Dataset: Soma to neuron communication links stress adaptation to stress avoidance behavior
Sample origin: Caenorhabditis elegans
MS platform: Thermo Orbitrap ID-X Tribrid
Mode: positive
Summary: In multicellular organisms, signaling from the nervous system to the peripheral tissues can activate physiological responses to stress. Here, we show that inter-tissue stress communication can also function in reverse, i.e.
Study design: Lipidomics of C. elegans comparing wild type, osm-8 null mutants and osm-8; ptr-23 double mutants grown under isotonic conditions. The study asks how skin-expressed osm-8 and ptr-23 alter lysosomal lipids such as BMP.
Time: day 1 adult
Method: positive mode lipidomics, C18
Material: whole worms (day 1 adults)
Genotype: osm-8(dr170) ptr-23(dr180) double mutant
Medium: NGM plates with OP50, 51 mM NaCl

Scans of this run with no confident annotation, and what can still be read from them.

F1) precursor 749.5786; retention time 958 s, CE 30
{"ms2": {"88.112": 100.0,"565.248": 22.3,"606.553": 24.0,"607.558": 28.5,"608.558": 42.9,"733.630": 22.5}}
Neutral losses: C2H8NO4P to 608.558. Small ions: 88.112 C5H14N+.

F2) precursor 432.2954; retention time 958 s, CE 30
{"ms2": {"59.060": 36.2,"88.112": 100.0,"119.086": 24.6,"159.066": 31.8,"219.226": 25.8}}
Ion formula probably C22H42NO7+. This scan alone may not settle the call. (p = 0.71) The spectrum may be mixed.
Assigned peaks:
88.112 = C5H14N+
119.086 = C9H11+
159.066 = C7H11O4+

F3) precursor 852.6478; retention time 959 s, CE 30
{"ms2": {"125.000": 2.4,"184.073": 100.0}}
Ion formula probably C49H91NO8P+. (p = 0.72).
Assigned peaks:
184.073 = C5H15NO4P+

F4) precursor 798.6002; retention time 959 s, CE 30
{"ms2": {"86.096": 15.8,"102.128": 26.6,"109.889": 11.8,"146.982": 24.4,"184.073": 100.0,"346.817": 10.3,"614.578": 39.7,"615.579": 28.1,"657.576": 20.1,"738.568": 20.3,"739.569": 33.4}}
Ion formula C45H85NO8P+; adduct and structure open. Likely class: Glycerophospholipids. This scan alone may not settle the call. (p = 0.94).
Assigned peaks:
86.096 = C5H12N+
102.128 = C6H16N+
184.073 = C5H15NO4P+

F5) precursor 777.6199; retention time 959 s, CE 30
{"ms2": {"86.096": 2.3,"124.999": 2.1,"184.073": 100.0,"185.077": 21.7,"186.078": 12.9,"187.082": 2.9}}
Lipid PC 35:0 (C43H86NO8P, [M+H]+); chains and positions are not fixed. What was isolated is the M+1 isotope of that ion. (p = 0.93)

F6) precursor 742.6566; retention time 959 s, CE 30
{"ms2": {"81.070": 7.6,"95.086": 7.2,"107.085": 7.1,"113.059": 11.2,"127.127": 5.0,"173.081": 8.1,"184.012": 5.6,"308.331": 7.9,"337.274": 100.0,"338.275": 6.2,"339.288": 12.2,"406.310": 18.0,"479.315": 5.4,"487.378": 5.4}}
Formula candidates: C44H88NO7+ 0.81. If C44H88NO7+: fragments: 337.274 C21H37O3+, 308.331 C21H42N+, 173.081 C8H13O4+, 113.059 C6H9O2+, 107.085 C8H11+, 95.086 C7H11+, 81.070 C6H9+.

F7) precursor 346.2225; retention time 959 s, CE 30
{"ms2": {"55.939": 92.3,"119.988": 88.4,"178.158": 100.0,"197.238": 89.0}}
Ion formula probably C17H32NO6+. This scan alone may not settle the call. Much of the strong signal is not assigned to this ion.

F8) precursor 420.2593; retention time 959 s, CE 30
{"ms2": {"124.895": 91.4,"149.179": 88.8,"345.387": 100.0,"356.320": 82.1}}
Ion formula probably C20H38NO8+. This scan alone may not settle the call. Much of the strong signal is not assigned to this ion.

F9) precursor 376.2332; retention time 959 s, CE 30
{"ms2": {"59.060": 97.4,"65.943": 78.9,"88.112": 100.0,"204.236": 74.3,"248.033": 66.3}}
Ion formula probably C18H34NO7+. This scan alone may not settle the call. Much of the strong signal is not assigned to this ion.

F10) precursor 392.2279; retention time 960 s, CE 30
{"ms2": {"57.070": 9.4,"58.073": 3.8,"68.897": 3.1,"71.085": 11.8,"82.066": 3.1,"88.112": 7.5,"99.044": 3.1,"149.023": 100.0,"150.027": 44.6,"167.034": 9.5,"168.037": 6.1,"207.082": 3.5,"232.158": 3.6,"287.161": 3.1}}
Ion formula probably C18H34NO8+. The call may need more than this one scan. (p = 0.73) The spectrum may be mixed.
Assigned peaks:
57.070 = C4H9+
71.085 = C5H11+
149.023 = C8H5O3+
167.034 = C8H7O4+

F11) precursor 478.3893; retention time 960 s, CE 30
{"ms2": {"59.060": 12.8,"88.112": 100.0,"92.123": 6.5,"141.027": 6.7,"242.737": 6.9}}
Ion formula probably C29H52NO4+. Likely class: Steroids and steroid derivatives. (p = 0.74).
Assigned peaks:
88.112 = C5H14N+

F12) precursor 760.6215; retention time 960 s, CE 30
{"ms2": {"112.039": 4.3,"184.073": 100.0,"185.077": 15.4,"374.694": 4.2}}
Probably PC O-35:1, C43H86NO7P, as [M+H]+. (p = 0.72).
Assigned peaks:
112.039 = C5H6NO2+
184.073 = C5H15NO4P+

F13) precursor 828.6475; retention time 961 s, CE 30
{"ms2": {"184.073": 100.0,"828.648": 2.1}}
C47H91NO8P+; most likely C47H90NO8P as [M+H]+. No structure assigned. Likely class: Glycerophospholipids. (p = 0.82).
Assigned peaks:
184.073 = C5H15NO4P+
828.648 = precursor

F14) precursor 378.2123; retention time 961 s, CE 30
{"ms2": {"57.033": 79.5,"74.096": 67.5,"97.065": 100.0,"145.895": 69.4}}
Ion formula C17H32NO8+; adduct and structure open. This scan alone may not settle the call. (p = 0.96).
Assigned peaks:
57.033 = C3H5O+
97.065 = C6H9O+

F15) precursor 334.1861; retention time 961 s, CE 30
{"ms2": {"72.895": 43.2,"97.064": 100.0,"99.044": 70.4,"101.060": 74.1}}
Ion formula probably C15H28NO7+. (p = 0.65).
Assigned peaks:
97.064 = C6H9O+
99.044 = C5H7O2+
101.060 = C5H9O2+

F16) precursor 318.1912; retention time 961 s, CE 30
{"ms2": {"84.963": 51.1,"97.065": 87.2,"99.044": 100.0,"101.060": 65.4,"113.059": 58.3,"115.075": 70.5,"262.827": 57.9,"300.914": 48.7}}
Ion formula probably C15H28NO6+. (p = 0.87).
Assigned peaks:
97.065 = C6H9O+
99.044 = C5H7O2+
101.060 = C5H9O2+
113.059 = C6H9O2+
115.075 = C6H11O2+

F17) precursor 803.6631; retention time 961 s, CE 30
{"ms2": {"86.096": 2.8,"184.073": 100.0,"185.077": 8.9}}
Ion formula probably C45H92N2O7P+. (p = 0.72) The spectrum may be mixed.
Assigned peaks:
184.073 = C5H15NO4P+

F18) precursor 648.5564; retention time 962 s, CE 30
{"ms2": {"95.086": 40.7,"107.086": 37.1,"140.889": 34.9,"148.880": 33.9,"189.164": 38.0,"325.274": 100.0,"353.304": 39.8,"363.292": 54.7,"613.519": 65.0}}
C40H74NO5+; most likely C40H70O5 as [M+NH4]+. No structure assigned. Likely class: Glycerolipids. (p = 0.87).
Assigned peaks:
95.086 = C7H11+
107.086 = C8H11+
189.164 = C14H21+
325.274 = C20H37O3+
353.304 = C22H41O3+
613.519 = C40H69O4+ (loss of H2O + NH3)

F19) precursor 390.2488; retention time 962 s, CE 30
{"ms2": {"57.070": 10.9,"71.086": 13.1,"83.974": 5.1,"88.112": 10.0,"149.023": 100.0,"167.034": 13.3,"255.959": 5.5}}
Small ions: 88.112 C5H14N+, 71.086 C5H11+, 57.070 C4H9+.

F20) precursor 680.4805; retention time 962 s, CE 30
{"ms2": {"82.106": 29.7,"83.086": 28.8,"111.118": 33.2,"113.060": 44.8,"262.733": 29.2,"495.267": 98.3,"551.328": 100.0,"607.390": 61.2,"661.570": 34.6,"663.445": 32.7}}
Ion formula probably C42H67NO4P+. This scan alone may not settle the call.

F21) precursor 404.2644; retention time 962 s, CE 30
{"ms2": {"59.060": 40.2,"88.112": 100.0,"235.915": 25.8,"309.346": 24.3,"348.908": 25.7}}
Ion formula probably C20H38NO7+. Another ion of the same compound would help confirm this. Much of the strong signal is not assigned to this ion.

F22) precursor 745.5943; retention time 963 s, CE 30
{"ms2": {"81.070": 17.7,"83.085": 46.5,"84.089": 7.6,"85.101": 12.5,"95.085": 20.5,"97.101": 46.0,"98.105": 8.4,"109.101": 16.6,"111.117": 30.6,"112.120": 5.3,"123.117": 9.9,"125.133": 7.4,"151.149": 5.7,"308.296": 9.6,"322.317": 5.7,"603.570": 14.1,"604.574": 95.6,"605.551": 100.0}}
Ion formula C42H83NO7P+; adduct and structure open. Likely class: Glycerophospholipids. What was isolated is the M+1 isotope of that ion. (p = 0.97)

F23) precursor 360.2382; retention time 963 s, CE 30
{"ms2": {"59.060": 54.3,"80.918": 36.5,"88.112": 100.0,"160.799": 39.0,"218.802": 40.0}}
Ion formula probably C18H34NO6+. This scan alone may not settle the call. Much of the strong signal is not assigned to this ion. The spectrum may be mixed.

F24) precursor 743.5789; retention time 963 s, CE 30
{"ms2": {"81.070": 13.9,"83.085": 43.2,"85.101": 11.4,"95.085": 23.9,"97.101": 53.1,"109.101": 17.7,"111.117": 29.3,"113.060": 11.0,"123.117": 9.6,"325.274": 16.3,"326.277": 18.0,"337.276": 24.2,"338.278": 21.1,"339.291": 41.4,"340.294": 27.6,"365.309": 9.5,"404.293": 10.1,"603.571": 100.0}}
Ion formula probably C42H81NO7P+. What was isolated is the M+1 isotope of that ion. (p = 0.51) The spectrum may be mixed.

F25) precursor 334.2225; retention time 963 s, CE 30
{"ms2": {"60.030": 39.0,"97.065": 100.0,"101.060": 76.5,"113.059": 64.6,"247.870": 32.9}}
Ion formula probably C16H32NO6+. (p = 0.90) The spectrum may be mixed.
Assigned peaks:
97.065 = C6H9O+
101.060 = C5H9O2+
113.059 = C6H9O2+
